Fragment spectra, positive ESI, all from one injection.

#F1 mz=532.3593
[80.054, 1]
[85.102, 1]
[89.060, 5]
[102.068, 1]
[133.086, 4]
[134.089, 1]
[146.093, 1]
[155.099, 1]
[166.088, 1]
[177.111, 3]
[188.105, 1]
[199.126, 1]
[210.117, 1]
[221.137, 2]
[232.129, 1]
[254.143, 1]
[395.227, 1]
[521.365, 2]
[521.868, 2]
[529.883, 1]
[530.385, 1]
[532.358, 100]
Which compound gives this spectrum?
Fragments with one fitting formula: 133.086 C6H13O3+, 89.060 C4H9O2+, 85.102 C6H13+. Retention time: 8.1 min.

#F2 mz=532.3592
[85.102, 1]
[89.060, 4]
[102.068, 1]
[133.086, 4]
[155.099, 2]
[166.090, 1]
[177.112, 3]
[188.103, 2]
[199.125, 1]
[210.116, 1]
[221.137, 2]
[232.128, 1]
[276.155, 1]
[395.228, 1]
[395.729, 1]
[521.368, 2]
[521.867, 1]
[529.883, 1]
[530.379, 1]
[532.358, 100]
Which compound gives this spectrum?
Fragments with one fitting formula: 133.086 C6H13O3+, 89.060 C4H9O2+. Retention time: 8.1 min.

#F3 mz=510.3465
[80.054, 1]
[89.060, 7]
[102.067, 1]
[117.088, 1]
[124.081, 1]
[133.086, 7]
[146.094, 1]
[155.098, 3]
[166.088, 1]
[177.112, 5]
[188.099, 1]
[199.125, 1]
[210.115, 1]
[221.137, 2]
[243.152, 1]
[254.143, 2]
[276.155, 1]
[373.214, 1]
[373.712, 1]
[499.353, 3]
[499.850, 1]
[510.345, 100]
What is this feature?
Best ion formula, uncertain: C25H54NO5P2+. This scan alone may not settle the call. Retention time: 8.1 min.

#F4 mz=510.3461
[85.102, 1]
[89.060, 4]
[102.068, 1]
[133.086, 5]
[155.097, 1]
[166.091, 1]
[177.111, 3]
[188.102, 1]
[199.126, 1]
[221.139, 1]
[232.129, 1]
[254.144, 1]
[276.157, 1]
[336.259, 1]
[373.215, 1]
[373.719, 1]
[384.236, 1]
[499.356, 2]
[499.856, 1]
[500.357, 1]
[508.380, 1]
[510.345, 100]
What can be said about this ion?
Best ion formula, uncertain: C25H54NO5P2+. This scan alone may not settle the call. Retention time: 8.1 min.

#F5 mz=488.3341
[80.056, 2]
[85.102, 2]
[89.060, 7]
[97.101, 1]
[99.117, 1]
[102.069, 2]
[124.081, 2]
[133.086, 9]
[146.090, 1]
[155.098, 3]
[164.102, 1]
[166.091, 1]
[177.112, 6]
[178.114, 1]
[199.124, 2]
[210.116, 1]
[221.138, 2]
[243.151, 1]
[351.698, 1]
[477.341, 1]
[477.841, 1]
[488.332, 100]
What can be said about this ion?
Fragments with one fitting formula: 133.086 C6H13O3+, 99.117 C7H15+, 97.101 C7H13+, 89.060 C4H9O2+. Retention time: 8.1 min.

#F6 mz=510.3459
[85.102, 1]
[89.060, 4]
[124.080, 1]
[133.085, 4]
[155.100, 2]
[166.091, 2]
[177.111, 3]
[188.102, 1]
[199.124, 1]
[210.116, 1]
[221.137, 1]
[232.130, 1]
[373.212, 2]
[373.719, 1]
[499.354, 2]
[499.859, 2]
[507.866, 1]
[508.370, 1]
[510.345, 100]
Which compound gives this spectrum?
Best ion formula, uncertain: C25H54NO5P2+. This scan alone may not settle the call. Retention time: 8.1 min.

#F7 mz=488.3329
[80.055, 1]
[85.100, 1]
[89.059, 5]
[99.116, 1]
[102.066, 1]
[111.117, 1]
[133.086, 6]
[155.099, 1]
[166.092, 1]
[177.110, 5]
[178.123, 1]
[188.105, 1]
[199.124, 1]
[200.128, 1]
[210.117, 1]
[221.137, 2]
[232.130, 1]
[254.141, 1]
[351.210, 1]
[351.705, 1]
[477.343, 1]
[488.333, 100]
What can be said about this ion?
Fragments with one fitting formula: 133.086 C6H13O3+, 111.117 C8H15+, 89.059 C4H9O2+. Retention time: 8.1 min.

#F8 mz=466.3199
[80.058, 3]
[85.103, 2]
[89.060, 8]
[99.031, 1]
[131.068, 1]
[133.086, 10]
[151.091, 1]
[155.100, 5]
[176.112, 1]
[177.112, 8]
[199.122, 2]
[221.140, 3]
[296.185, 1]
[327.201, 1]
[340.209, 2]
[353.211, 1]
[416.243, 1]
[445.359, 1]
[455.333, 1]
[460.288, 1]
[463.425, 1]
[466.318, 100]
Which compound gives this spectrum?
Fragments with one fitting formula: 133.086 C6H13O3+. Retention time: 8.1 min.

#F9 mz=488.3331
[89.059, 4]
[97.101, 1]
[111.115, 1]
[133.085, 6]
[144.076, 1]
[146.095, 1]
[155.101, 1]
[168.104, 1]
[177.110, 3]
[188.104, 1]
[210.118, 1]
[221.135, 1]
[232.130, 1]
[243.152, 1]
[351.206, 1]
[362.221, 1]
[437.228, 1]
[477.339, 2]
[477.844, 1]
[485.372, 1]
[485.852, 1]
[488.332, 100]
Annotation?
Fragments with one fitting formula: 97.101 C7H13+, 89.059 C4H9O2+. Retention time: 8.1 min.

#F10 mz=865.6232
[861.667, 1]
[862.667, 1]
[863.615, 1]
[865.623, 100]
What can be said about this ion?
Best ion formula, uncertain: C44H90NaO14+. This ion alone may not settle the call. Retention time: 8.1 min.

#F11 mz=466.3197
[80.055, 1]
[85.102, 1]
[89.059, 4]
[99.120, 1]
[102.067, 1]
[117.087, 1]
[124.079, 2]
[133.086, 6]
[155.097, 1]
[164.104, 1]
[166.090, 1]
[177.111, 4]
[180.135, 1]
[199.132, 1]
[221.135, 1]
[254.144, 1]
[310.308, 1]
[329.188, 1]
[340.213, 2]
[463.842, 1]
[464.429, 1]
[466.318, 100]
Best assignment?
Fragments with one fitting formula: 133.086 C6H13O3+, 89.059 C4H9O2+, 85.102 C6H13+. Retention time: 8.1 min.

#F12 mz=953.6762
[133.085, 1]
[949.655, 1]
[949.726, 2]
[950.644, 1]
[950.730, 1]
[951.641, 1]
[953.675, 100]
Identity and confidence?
Composition C48H98NaO16+; not identified further. This ion alone may not settle the call. Retention time: 8.1 min.

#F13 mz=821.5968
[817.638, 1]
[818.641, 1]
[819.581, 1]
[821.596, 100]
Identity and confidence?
Best ion formula, uncertain: C42H86NaO13+. This ion alone may not settle the call. Retention time: 8.2 min.

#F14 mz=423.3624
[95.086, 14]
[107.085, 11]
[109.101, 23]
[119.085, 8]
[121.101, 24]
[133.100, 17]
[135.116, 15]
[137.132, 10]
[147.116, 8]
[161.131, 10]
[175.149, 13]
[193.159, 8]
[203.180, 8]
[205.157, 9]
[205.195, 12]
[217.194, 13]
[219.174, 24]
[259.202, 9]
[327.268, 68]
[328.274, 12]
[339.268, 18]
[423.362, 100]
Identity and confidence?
Ion C30H47O+, likely [M+H]+ of C30H46O; structure open. Confidence 0.84. Retention time: 8.2 min.
Peak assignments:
  95.086 C7H11+
  107.085 C8H11+
  109.101 C8H13+
  119.085 C9H11+
  121.101 C9H13+
  135.116 C10H15+
  137.132 C10H17+
  147.116 C11H15+
  175.149 C13H19+
  193.159 C13H21O+
  203.180 C15H23+
  205.195 C15H25+
  219.174 C15H23O+
  327.268 C23H35O+ (C7H12 lost)
  339.268 C24H35O+ (C6H12 lost)
  423.362 precursor

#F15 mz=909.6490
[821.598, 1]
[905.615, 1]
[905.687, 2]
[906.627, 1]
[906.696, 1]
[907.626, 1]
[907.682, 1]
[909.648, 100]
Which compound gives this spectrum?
Best ion formula, uncertain: C46H94NaO15+. This ion alone may not settle the call. Retention time: 8.2 min.

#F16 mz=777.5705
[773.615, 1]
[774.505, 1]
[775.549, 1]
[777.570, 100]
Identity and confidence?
Best ion formula, uncertain: C40H82NaO12+. This ion alone may not settle the call. Retention time: 8.2 min.

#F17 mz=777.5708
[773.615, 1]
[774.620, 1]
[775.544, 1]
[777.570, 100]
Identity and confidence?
Best ion formula, uncertain: C40H82NaO12+. This ion alone may not settle the call. Retention time: 8.2 min.

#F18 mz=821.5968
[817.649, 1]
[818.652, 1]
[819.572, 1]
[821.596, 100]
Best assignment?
Best ion formula, uncertain: C42H86NaO13+. This ion alone may not settle the call. Retention time: 8.2 min.

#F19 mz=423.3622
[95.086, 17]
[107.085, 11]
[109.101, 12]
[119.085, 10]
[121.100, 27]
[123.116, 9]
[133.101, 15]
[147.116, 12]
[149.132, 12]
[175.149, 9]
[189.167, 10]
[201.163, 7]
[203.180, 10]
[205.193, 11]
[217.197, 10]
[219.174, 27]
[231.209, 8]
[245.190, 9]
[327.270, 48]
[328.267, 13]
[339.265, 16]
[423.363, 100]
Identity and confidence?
Ion C30H47O+, likely [M+H]+ of C30H46O; structure open. Confidence 0.83. Retention time: 8.2 min.
Peak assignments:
  95.086 C7H11+
  107.085 C8H11+
  109.101 C8H13+
  119.085 C9H11+
  121.100 C9H13+
  123.116 C9H15+
  133.101 C10H13+
  147.116 C11H15+
  149.132 C11H17+
  201.163 C15H21+
  203.180 C15H23+
  219.174 C15H23O+
  245.190 C17H25O+
  423.363 precursor

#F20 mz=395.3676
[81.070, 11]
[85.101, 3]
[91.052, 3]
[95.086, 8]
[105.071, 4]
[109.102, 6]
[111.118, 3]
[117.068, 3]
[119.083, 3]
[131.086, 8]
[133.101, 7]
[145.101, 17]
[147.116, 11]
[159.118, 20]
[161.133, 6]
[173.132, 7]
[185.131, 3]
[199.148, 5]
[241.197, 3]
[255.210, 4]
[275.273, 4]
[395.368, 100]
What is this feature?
Best ion formula, uncertain: C29H47+. Likely class: Steroids and steroid derivatives. Confidence 0.88. Retention time: 8.2 min.
Peak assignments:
  81.070 C6H9+
  85.101 C6H13+
  95.086 C7H11+
  109.102 C8H13+
  133.101 C10H13+
  145.101 C11H13+
  147.116 C11H15+
  159.118 C12H15+
  161.133 C12H17+
  173.132 C13H17+
  199.148 C15H19+
  255.210 C19H27+
  275.273 C20H35+
  395.368 precursor
Ranked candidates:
  0.19 Ikshusterol, CCC(CCC(C)C1CCC2C3C(O)C=C4CC(O)CCC4(C)C3CCC12C)C(C)C as [M+H-2H2O]+
  0.04 Stigmast-4-ene-3,6-diol, CCC(CCC(C)C1CCC2C3CC(O)C4=CC(O)CCC4(C)C3CCC12C)C(C)C as [M+H-2H2O]+
  0.04 CCC(CCC(C)C1CCC2C3C=CC4=CC=CCC4(C)C3CCC12C)C(C)C as [M+H]+
  0.73 none of these

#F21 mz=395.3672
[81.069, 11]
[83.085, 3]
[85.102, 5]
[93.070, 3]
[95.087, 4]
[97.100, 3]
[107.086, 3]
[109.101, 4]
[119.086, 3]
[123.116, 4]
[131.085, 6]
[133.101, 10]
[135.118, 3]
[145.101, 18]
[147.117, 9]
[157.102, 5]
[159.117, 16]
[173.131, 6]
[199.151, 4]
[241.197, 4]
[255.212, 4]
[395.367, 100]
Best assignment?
Best ion formula, uncertain: C29H47+. Likely class: Steroids and steroid derivatives. Confidence 0.88. Retention time: 8.2 min.
Peak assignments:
  81.069 C6H9+
  83.085 C6H11+
  93.070 C7H9+
  107.086 C8H11+
  109.101 C8H13+
  123.116 C9H15+
  131.085 C10H11+
  133.101 C10H13+
  135.118 C10H15+
  145.101 C11H13+
  147.117 C11H15+
  157.102 C12H13+
  159.117 C12H15+
  395.367 precursor
Ranked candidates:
  0.19 Ikshusterol, CCC(CCC(C)C1CCC2C3C(O)C=C4CC(O)CCC4(C)C3CCC12C)C(C)C as [M+H-2H2O]+
  0.04 Stigmast-4-ene-3,6-diol, CCC(CCC(C)C1CCC2C3CC(O)C4=CC(O)CCC4(C)C3CCC12C)C(C)C as [M+H-2H2O]+
  0.04 CCC(CCC(C)C1CCC2C3C=CC4=CC=CCC4(C)C3CCC12C)C(C)C as [M+H]+
  0.73 none of these

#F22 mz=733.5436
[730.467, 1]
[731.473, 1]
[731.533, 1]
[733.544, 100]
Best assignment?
Best ion formula, uncertain: C38H78NaO11+. This ion alone may not settle the call. Retention time: 8.2 min.
